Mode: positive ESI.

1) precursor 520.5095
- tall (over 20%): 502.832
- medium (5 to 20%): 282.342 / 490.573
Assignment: Composition C34H66NO2+; not identified further. This scan alone may not settle the call. Some main peaks are unassigned, so the spectrum may be mixed. Elutes at 20.9 min.

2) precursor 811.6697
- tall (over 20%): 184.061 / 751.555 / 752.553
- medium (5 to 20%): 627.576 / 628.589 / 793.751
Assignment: Tentative composition C47H92N2O6P+. This scan alone may not settle the call. Some main peaks are unassigned, so the spectrum may be mixed. Elutes at 22.4 min.

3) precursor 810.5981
- tall (over 20%): 146.982 [C2H5NaO4P+] / 605.552 [C39H73O4+] / 627.534 / 751.526 [C41H77NaO8P+]
- medium (5 to 20%): 467.254 [C23H41NaO6P+] / 810.600 [precursor]
- short (up to 5%): 265.253
Assignment: Tentative composition C44H86NNaO8P+. This scan alone may not settle the call. Elutes at 22.3 min.

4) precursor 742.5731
- tall (over 20%): 146.982 [C2H5NaO4P+] / 537.526 [C35H69O3+] / 683.501 [C37H73NaO7P+] / 742.574 [precursor]
- medium (5 to 20%): 559.508 [C35H68NaO3+]
Assignment: C40H82NNaO7P+; most likely C40H82NO7P as [M+Na]+. No structure assigned. Likely class: Glycerophospholipids. Elutes at 21.6 min.

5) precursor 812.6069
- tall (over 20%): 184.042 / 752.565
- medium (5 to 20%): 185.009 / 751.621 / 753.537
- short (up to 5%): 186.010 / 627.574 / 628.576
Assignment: Tentative composition C46H85NO8P+. The selected precursor is its M+2 isotope peak. Elutes at 20.9 min.

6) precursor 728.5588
- tall (over 20%): 337.269 / 364.262 [C18H39NO4P+] / 365.299 / 390.290 / 392.292 [C20H43NO4P+] / 710.558
- medium (5 to 20%): 339.301
Assignment: C41H79NO7P+; most likely C41H78NO7P as [M+H]+. No structure assigned. Likely class: Glycerophospholipids. This scan alone may not settle the call. Elutes at 22.2 min.

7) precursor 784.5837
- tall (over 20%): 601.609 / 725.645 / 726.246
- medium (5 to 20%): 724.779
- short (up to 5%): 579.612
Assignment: Tentative composition C42H84NNaO8P+. This scan alone may not settle the call. Some main peaks are unassigned, so the spectrum may be mixed. Elutes at 22.1 min.

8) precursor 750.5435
- tall (over 20%): 184.055 / 359.271 [C20H40O3P+] / 392.309
- medium (5 to 20%): 185.035 / 626.646 / 732.607
- short (up to 5%): 186.102 / 294.339
Assignment: Likely the lipid PE 38:4 (C43H78NO8P, [M+H-H2O]+). This scan alone may not settle the call. Elutes at 20.9 min.

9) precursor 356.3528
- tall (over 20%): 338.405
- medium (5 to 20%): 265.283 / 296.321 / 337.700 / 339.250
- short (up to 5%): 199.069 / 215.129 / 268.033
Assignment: Tentative composition C22H46NO2+. Some main peaks are unassigned, so the spectrum may be mixed. Elutes at 21.9 min.

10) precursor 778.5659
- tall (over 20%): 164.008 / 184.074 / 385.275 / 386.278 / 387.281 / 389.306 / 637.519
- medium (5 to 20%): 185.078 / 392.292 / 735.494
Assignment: No confident match or formula. Elutes at 21.6 min.

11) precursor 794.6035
- tall (over 20%): 146.982 [C2H5NaO4P+] / 184.074 / 589.557 [C39H73O3+] / 611.539 [C39H72NaO3+] / 653.551 / 735.532 [C41H77NaO7P+]
- medium (5 to 20%): 97.101 [C7H13+] / 111.117 [C8H15+] / 164.009 [C2H8NNaO4P+] / 794.605 [precursor]
Assignment: A weak lead: PC O-36:2, C44H86NO7P, [M+Na]+. Elutes at 21.8 min.

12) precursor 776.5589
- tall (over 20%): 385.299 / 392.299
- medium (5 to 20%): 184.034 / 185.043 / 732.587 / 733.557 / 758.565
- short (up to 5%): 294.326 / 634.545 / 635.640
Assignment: Tentative composition C45H79NO7P+. This scan alone may not settle the call. Elutes at 21.8 min.

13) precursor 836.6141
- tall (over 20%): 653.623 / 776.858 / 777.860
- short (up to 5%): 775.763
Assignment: Tentative composition C46H88NNaO8P+. This scan alone may not settle the call. Some main peaks are unassigned, so the spectrum may be mixed. Elutes at 22.4 min.

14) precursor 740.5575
- tall (over 20%): 146.982 [C2H5NaO4P+] / 279.269 [C19H35O+] / 535.510 [C35H67O3+] / 681.485 [C37H71NaO7P+]
- medium (5 to 20%): 95.086 [C7H11+] / 164.009 [C2H8NNaO4P+] / 557.492 [C35H66NaO3+] / 577.520 [C37H69O4+] / 599.502 / 740.558 [precursor]
Assignment: C40H80NNaO7P+; most likely C40H80NO7P as [M+Na]+. No structure assigned. Likely class: Glycerophospholipids. Elutes at 21.4 min.

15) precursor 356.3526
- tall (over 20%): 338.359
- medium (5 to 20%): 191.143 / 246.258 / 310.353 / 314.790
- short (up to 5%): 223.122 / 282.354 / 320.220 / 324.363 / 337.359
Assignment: Tentative composition C22H46NO2+. Some main peaks are unassigned, so the spectrum may be mixed. Elutes at 22.4 min.

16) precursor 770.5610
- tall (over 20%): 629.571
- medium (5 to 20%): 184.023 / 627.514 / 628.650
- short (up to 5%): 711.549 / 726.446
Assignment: Tentative composition C43H79NO8P+. The selected precursor is its M+2 isotope peak. Elutes at 21.2 min.

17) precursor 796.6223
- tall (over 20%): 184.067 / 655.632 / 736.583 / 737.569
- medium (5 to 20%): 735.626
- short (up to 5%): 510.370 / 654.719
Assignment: Tentative composition C46H87NO7P+. Elutes at 21.9 min.

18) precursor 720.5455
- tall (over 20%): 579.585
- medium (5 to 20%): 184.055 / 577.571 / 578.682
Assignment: Tentative composition C39H77NO8P+. The selected precursor is its M+2 isotope peak. Elutes at 21.1 min.

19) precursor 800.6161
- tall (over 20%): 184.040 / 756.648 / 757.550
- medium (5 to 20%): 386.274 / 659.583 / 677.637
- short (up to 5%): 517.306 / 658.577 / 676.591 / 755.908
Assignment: Tentative composition C45H87NO8P+. This scan alone may not settle the call. Some main peaks are unassigned, so the spectrum may be mixed. Elutes at 21.7 min.

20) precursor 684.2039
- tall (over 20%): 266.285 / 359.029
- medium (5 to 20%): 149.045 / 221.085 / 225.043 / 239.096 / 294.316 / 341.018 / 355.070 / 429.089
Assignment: Likely siloxane background ion. Elutes at 21.9 min.

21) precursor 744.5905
- tall (over 20%): 184.060 [C8H10NO4+]
- medium (5 to 20%): 504.386 / 603.538 / 684.576 / 685.550
Assignment: Tentative composition C42H83NO7P+. Elutes at 21.6 min.

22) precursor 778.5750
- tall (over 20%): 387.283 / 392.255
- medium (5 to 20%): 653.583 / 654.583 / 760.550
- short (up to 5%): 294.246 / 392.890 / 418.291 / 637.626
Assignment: Tentative composition C45H81NO7P+. Elutes at 22.2 min.

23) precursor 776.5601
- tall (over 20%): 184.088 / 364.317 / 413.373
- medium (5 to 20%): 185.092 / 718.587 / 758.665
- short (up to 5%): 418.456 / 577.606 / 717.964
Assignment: Composition C45H79NO7P+; not identified further. This scan alone may not settle the call. Elutes at 21.0 min.

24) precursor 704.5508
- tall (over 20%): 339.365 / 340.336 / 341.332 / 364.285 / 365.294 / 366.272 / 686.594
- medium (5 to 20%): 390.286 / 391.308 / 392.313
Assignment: Tentative composition C39H77NO7P+. The selected precursor is its M+2 isotope peak. Elutes at 21.9 min.

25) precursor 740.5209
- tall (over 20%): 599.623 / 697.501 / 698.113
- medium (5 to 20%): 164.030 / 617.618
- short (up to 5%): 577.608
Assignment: Composition C39H76NNaO8P+; not identified further. This scan alone may not settle the call. Some main peaks are unassigned, so the spectrum may be mixed. Elutes at 21.0 min.

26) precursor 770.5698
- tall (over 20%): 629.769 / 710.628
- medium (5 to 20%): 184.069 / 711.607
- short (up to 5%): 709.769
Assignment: Tentative composition C43H81NO8P+. Some main peaks are unassigned, so the spectrum may be mixed. Elutes at 21.8 min.

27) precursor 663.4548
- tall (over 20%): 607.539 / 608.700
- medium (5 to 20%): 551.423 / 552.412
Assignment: Composition C42H64O4P+; not identified further. This scan alone may not settle the call. Some main peaks are unassigned, so the spectrum may be mixed. Elutes at 21.3 min.

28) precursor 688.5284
- tall (over 20%): 325.265 / 350.245 [C21H34O4+•] / 364.239 / 378.240 [C18H37NO5P+] / 670.520 [C38H73NO6P+]
- medium (5 to 20%): 311.256 / 339.286
Assignment: Tentative composition C38H75NO7P+. Likely class: Glycerophospholipids. Elutes at 21.1 min.

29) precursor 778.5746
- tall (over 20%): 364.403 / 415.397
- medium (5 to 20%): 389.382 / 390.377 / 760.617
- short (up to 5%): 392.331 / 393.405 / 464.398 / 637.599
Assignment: Composition C45H81NO7P+; not identified further. This scan alone may not settle the call. Elutes at 21.8 min.

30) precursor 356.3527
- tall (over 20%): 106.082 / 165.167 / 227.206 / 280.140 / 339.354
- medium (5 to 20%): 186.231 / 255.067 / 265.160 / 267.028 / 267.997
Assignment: Tentative composition C22H46NO2+. Some main peaks are unassigned, so the spectrum may be mixed. Elutes at 21.4 min.

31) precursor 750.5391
- tall (over 20%): 120.966 / 164.009 / 587.541 / 609.523 / 707.500 / 750.542
- medium (5 to 20%): 145.998 / 305.285 / 412.259 / 441.238
Assignment: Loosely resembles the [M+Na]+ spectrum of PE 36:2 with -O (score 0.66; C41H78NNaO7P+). Elutes at 22.0 min.

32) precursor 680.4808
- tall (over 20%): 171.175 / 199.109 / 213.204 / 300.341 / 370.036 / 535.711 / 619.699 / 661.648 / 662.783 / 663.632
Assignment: Composition C42H67NO4P+; not identified further. This ion alone may not settle the call. Some main peaks are unassigned, so the spectrum may be mixed. Elutes at 21.3 min.

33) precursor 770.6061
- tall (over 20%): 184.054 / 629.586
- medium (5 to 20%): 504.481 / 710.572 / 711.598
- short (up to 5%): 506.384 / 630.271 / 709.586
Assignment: Tentative composition C44H85NO7P+. This scan alone may not settle the call. Some main peaks are unassigned, so the spectrum may be mixed. Elutes at 21.5 min.

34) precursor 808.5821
- tall (over 20%): 146.982 [C2H5NaO4P+] / 603.535 [C39H71O4+] / 625.517 / 749.510 [C41H75NaO8P+] / 808.583 [precursor]
- short (up to 5%): 184.073 / 265.253 / 467.254 [C23H41NaO6P+] / 504.345 / 526.328
Assignment: Tentative composition C44H84NNaO8P+. Likely class: Glycerophospholipids. Elutes at 20.8 min.

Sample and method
Species: Homo sapiens
Acquired on: LTQ Orbitrap Velos
This injection: treatment: viral protein orf7b plasmid; strain: HEK293T; material: cells; time: 48 h
Project: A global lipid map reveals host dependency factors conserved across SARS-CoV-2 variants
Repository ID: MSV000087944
